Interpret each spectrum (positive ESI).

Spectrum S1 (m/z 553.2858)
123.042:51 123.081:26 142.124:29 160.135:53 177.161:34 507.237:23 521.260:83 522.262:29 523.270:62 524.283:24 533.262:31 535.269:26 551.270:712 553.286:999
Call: Best ion formula, uncertain: C30H42NaO8+. This scan alone may not settle the call. Retention time: 406 s.

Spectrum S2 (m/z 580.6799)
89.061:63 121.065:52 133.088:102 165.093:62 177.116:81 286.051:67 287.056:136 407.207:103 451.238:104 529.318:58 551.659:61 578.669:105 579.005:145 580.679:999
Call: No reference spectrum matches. No formula scored well. Fragments with one fitting formula: 89.061 C4H9O2+. Commonly read as 89.061 (polyethylene glycol unit), though other structures fit. Retention time: 410 s.

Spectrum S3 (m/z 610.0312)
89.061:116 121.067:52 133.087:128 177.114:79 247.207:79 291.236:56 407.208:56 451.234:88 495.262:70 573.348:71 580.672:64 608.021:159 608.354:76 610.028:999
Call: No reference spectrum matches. No formula scored well. Fragments with one fitting formula: 89.061 C4H9O2+. Commonly read as 89.061 (polyethylene glycol unit), though other structures fit. Retention time: 410 s.

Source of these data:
Organism or sample type: Ceratotherium simum simum
Instrument: maXis
Preparation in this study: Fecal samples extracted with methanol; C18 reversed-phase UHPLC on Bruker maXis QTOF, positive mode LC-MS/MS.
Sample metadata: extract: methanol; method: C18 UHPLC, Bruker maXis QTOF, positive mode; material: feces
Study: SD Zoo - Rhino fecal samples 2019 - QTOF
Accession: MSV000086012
